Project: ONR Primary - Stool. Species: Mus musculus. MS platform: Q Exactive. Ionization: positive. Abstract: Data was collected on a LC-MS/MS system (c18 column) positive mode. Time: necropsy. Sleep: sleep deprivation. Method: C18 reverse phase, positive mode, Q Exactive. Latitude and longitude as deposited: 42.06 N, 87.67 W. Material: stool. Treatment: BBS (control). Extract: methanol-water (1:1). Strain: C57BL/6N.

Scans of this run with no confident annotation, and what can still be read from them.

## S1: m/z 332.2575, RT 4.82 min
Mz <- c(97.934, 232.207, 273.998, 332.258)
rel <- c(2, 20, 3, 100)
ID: Ion C21H34NO2+, likely [M+H]+ of C21H33NO2; structure open. Confidence 0.72.
Assigned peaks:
- 232.207 C16H26N+ (C5H8O2 lost)
- 332.258 precursor

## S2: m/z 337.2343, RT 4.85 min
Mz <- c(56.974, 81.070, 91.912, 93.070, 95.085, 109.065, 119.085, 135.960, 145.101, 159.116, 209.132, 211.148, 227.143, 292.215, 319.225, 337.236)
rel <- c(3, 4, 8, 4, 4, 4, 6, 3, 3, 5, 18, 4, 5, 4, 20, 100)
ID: Ion C18H34NaO4+, likely [M+Na]+ of C18H34O4; structure open. Confidence 0.80.
Assigned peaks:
- 81.070 C6H9+
- 93.070 C7H9+
- 95.085 C7H11+
- 109.065 C7H9O+
- 119.085 C9H11+
- 145.101 C11H13+ (C7H21NaO4 lost)
- 159.116 C12H15+ (C6H19NaO4 lost)
- 319.225 C18H32NaO3+ (H2O lost)
- 337.236 precursor

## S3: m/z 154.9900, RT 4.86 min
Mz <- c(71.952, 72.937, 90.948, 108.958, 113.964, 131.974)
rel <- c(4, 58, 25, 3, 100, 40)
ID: Likely inorganic or metal-containing ion. Confidence 0.80.

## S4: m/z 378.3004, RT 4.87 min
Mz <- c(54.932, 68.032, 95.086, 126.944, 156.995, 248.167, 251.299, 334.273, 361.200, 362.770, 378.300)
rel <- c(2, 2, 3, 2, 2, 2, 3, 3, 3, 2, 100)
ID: Ion formula probably C23H40NO3+.

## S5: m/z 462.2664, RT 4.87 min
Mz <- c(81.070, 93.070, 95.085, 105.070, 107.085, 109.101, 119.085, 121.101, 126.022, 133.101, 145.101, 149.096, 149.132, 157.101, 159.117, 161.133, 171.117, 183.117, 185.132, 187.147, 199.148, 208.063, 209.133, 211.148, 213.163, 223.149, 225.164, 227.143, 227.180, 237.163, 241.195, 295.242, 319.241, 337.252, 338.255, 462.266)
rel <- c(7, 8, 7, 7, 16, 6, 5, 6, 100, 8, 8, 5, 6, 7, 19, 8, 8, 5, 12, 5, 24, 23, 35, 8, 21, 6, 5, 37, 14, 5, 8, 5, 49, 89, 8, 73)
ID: Ion formula probably C26H40NO4S+. Confidence 0.64.
Assigned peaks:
- 81.070 C6H9+
- 93.070 C7H9+
- 95.085 C7H11+
- 105.070 C8H9+
- 107.085 C8H11+
- 109.101 C8H13+
- 119.085 C9H11+
- 121.101 C9H13+
- 126.022 C2H8NO3S+
- 133.101 C10H13+
- 145.101 C11H13+
- 149.096 C10H13O+
- 149.132 C11H17+
- 157.101 C12H13+
- 159.117 C12H15+
- 161.133 C12H17+
- 171.117 C13H15+
- 183.117 C14H15+
- 185.132 C14H17+
- 199.148 C15H19+
- 208.063 C7H14NO4S+
- 209.133 C16H17+
- 211.148 C16H19+
- 213.163 C16H21+
- 223.149 C17H19+
- 225.164 C17H21+
- 227.143 C16H19O+
- 227.180 C17H23+
- 237.163 C18H21+
- 241.195 C18H25+
- 295.242 C22H31+ (C4H9NO4S lost)
- 319.241 C24H31+ (C2H9NO4S lost)
- 337.252 C24H33O+ (C2H7NO3S lost)
- 462.266 precursor

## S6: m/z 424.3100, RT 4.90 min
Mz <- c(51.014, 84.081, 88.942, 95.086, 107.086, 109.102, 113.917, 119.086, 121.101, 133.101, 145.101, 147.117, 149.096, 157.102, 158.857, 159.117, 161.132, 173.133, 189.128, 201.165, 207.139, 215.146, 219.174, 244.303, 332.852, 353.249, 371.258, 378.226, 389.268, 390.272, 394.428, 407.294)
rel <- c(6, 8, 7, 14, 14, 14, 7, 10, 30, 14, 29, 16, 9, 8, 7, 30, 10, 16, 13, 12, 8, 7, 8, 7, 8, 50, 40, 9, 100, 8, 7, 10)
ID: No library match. No confident formula. Low-mass fragments fit 173.133 C13H17+, 161.132 C12H17+, 159.117 C12H15+, 149.096 C10H13O+, 147.117 C11H15+, 145.101 C11H13+, 133.101 C10H13+, 121.101 C9H13+, 119.086 C9H11+, 109.102 C8H13+, 107.086 C8H11+, 95.086 C7H11+, 84.081 C5H10N+.

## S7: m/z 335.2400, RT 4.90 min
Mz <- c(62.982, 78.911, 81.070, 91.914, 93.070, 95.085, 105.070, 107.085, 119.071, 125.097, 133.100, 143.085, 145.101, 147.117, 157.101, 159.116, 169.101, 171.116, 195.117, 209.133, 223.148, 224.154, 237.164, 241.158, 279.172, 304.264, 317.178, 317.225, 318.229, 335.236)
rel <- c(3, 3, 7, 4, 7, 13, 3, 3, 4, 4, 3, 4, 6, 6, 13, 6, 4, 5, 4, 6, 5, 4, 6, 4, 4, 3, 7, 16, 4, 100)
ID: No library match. No confident formula. Low-mass fragments fit 159.116 C12H15+, 147.117 C11H15+, 145.101 C11H13+, 125.097 C8H13O+, 107.085 C8H11+, 105.070 C8H9+, 95.085 C7H11+, 93.070 C7H9+, 81.070 C6H9+.

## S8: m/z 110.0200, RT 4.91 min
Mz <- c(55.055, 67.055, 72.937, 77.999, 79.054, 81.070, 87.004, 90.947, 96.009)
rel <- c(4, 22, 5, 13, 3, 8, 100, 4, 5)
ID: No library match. No confident formula.

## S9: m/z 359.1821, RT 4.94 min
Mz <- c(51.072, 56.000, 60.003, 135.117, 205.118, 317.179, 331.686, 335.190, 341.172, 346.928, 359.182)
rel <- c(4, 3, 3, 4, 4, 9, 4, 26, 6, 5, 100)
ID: Ion formula probably C19H28NaO5+. A better scan would help confirm this.

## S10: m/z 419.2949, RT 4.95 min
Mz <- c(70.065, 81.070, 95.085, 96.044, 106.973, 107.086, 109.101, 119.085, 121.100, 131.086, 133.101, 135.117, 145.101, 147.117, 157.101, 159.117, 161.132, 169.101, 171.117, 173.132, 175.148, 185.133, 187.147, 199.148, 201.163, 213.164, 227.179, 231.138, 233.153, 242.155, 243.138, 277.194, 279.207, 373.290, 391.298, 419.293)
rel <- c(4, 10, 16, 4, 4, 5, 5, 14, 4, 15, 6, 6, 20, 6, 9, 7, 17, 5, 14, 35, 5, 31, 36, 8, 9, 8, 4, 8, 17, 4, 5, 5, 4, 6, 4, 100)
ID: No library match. No confident formula. Losses from the precursor: CH2O2 to 373.290. Low-mass fragments fit 173.132 C13H17+, 169.101 C13H13+, 161.132 C12H17+, 159.117 C12H15+, 157.101 C12H13+, 147.117 C11H15+, 145.101 C11H13+, 135.117 C10H15+, 133.101 C10H13+, 131.086 C10H11+, 121.100 C9H13+, 119.085 C9H11+, 109.101 C8H13+, 107.086 C8H11+, 95.085 C7H11+, 81.070 C6H9+, 70.065 C4H8N+.

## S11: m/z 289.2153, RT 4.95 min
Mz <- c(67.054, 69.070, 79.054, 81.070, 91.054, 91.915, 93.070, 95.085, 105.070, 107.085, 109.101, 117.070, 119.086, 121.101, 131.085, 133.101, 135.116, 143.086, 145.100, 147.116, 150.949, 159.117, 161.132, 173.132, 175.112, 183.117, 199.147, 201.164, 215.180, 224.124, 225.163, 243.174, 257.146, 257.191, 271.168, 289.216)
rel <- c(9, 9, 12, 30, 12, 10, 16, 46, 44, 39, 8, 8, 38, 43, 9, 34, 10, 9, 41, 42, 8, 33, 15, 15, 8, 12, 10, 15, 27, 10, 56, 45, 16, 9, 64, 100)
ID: Ion formula C19H29O2+; adduct and structure open. Confidence 1.00.
Assigned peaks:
- 67.054 C5H7+
- 69.070 C5H9+
- 79.054 C6H7+
- 81.070 C6H9+
- 91.054 C7H7+ (C12H22O2 lost)
- 93.070 C7H9+ (C12H20O2 lost)
- 95.085 C7H11+ (C12H18O2 lost)
- 105.070 C8H9+ (C11H20O2 lost)
- 107.085 C8H11+ (C11H18O2 lost)
- 109.101 C8H13+ (C11H16O2 lost)
- 117.070 C9H9+ (C10H20O2 lost)
- 119.086 C9H11+ (C10H18O2 lost)
- 121.101 C9H13+ (C10H16O2 lost)
- 131.085 C10H11+ (C9H18O2 lost)
- 133.101 C10H13+ (C9H16O2 lost)
- 135.116 C10H15+ (C9H14O2 lost)
- 143.086 C11H11+ (C8H18O2 lost)
- 145.100 C11H13+ (C8H16O2 lost)
- 147.116 C11H15+ (C8H14O2 lost)
- 159.117 C12H15+ (C7H14O2 lost)
- 161.132 C12H17+ (C7H12O2 lost)
- 173.132 C13H17+ (C6H12O2 lost)
- 175.112 C12H15O+ (C7H14O lost)
- 199.147 C15H19+ (C4H10O2 lost)
- 201.164 C15H21+ (C4H8O2 lost)
- 215.180 C16H23+ (C3H6O2 lost)
- 225.163 C17H21+ (C2H8O2 lost)
- 243.174 C17H23O+ (C2H6O lost)
- 257.191 C18H25O+ (CH4O lost)
- 289.216 precursor

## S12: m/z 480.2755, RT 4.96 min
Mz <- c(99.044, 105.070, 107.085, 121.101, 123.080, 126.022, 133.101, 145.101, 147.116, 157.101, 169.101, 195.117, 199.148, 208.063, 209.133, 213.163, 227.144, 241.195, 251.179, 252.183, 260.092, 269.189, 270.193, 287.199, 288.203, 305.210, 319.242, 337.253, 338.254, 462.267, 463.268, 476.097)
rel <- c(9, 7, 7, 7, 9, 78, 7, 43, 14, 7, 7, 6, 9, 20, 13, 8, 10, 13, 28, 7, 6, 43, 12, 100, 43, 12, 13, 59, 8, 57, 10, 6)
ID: [M+H-2H2O]+ of C26H45NO7S; probably Taurocholic acid, CC(CCC(=O)NCCS(=O)(=O)O)C1CCC2C3C(O)CC4CC(O)CCC4(C)C3CC(O)C12C or a near isomer. Confidence 0.80.
Assigned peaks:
- 99.044 C5H7O2+
- 105.070 C8H9+
- 107.085 C8H11+
- 121.101 C9H13+
- 123.080 C8H11O+
- 126.022 C2H8NO3S+
- 133.101 C10H13+
- 145.101 C11H13+
- 147.116 C11H15+
- 157.101 C12H13+
- 169.101 C13H13+
- 195.117 C15H15+
- 199.148 C15H19+
- 208.063 C7H14NO4S+
- 209.133 C16H17+
- 213.163 C16H21+
- 227.144 C16H19O+
- 241.195 C18H25+
- 251.179 C19H23+
- 260.092 C14H14NO4+
- 269.189 C19H25O+
- 287.199 C19H27O2+ (C7H15NO3S lost)
- 305.210 C19H29O3+ (C7H13NO2S lost)
- 319.242 C24H31+ (C2H11NO5S lost)
- 337.253 C24H33O+ (C2H9NO4S lost)
- 462.267 C26H40NO4S+ (H2O lost)
Possible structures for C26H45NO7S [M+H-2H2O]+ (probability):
- Taurocholic acid, CC(CCC(=O)NCCS(=O)(=O)O)C1CCC2C3C(O)CC4CC(O)CCC4(C)C3CC(O)C12C 17%
- none of these 83%

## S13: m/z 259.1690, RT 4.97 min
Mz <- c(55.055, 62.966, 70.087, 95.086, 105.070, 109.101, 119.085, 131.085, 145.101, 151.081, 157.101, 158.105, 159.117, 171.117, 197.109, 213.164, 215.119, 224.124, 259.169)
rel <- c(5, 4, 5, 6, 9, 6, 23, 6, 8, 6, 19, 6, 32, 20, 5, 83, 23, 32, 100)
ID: Ion formula probably C17H23O2+. Confidence 0.61.
Assigned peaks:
- 55.055 C4H7+
- 95.086 C7H11+ (C10H12O2 lost)
- 105.070 C8H9+ (C9H14O2 lost)
- 109.101 C8H13+ (C9H10O2 lost)
- 119.085 C9H11+ (C8H12O2 lost)
- 131.085 C10H11+ (C7H12O2 lost)
- 145.101 C11H13+ (C6H10O2 lost)
- 157.101 C12H13+ (C5H10O2 lost)
- 159.117 C12H15+ (C5H8O2 lost)
- 171.117 C13H15+ (C4H8O2 lost)
- 213.164 C16H21+ (CH2O2 lost)
- 259.169 precursor
Possible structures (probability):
- C=C1CCC2C(OC(=O)C23CC3C)C2C(=C)CCC12 as [M+H]+ 8%
- C=C1C(O)CCC2(C)CC3OC(=O)C4(CC4C)C3CC12 as [M+H-H2O]+ 6%
- C=C1CCCC2(C)CC3OC(=O)C4(CC4C)C3CC12O as [M+H-H2O]+ 4%
- none of these 82%

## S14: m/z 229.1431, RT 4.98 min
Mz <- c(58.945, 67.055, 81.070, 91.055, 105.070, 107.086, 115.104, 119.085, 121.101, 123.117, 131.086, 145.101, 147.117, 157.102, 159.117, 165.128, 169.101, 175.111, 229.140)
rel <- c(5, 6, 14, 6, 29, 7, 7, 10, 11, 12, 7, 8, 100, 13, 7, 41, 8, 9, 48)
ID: Likely the lipid FA 12:2;O2 (C12H20O4, [M+H]+). Confidence 0.74.
Assigned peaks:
- 67.055 C5H7+ (C7H14O4 lost)
- 81.070 C6H9+ (C6H12O4 lost)
- 91.055 C7H7+ (C5H14O4 lost)
- 105.070 C8H9+ (C4H12O4 lost)
- 107.086 C8H11+ (C4H10O4 lost)
- 119.085 C9H11+ (C3H10O4 lost)
- 121.101 C9H13+ (C3H8O4 lost)
- 123.117 C9H15+ (C3H6O4 lost)
- 131.086 C10H11+ (C2H10O4 lost)
- 145.101 C11H13+ (CH8O4 lost)
- 147.117 C11H15+ (CH6O4 lost)
- 157.102 C12H13+ (H8O4 lost)
- 165.128 C11H17O+ (CH2O2 + H2O lost)
- 175.111 C12H15O+ (3 H2O lost)

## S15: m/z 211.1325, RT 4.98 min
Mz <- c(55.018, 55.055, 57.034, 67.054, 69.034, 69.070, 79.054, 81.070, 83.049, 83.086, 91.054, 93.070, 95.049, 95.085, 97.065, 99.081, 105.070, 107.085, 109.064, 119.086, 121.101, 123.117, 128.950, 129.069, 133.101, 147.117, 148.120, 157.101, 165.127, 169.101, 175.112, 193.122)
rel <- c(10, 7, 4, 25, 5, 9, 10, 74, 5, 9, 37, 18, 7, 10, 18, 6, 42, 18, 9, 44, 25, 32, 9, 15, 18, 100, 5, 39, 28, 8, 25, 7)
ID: Tentatively the lipid FA 12:2;O2 (C12H20O4, [M+H-H2O]+). Confidence 0.50.
Assigned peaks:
- 55.018 C3H3O+ (C9H16O2 lost)
- 55.055 C4H7+ (C8H12O3 lost)
- 67.054 C5H7+ (C7H12O3 lost)
- 69.034 C4H5O+ (C8H14O2 lost)
- 69.070 C5H9+ (C7H10O3 lost)
- 79.054 C6H7+ (C6H12O3 lost)
- 81.070 C6H9+ (C6H10O3 lost)
- 83.049 C5H7O+ (C7H12O2 lost)
- 83.086 C6H11+ (C6H8O3 lost)
- 91.054 C7H7+ (C5H12O3 lost)
- 93.070 C7H9+ (C5H10O3 lost)
- 95.049 C6H7O+ (C6H12O2 lost)
- 95.085 C7H11+ (C5H8O3 lost)
- 97.065 C6H9O+ (C6H10O2 lost)
- 99.081 C6H11O+ (C6H8O2 lost)
- 105.070 C8H9+ (C4H10O3 lost)
- 107.085 C8H11+ (C4H8O3 lost)
- 109.064 C7H9O+ (C5H10O2 lost)
- 119.086 C9H11+ (C3H8O3 lost)
- 121.101 C9H13+ (C3H6O3 lost)
- 123.117 C9H15+ (C3H4O3 lost)
- 129.069 C10H9+ (C2H10O3 lost)
- 133.101 C10H13+ (C2H6O3 lost)
- 147.117 C11H15+ (CH2O2 + H2O lost)
- 157.101 C12H13+ (3 H2O lost)
- 165.127 C11H17O+ (CH2O2 lost)
- 175.112 C12H15O+ (2 H2O lost)
- 193.122 C12H17O2+ (H2O lost)

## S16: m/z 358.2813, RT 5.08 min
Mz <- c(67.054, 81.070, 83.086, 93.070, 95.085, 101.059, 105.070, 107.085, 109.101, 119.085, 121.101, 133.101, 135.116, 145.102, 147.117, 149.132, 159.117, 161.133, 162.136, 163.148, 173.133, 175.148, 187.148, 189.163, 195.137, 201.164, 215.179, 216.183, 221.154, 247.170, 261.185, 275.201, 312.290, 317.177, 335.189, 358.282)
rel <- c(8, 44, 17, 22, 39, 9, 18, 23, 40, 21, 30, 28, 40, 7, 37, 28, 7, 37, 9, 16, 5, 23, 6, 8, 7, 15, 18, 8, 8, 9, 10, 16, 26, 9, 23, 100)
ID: Ion formula C24H37O2+; adduct and structure open. The selected precursor is its M+1 isotope peak. Confidence 0.95.
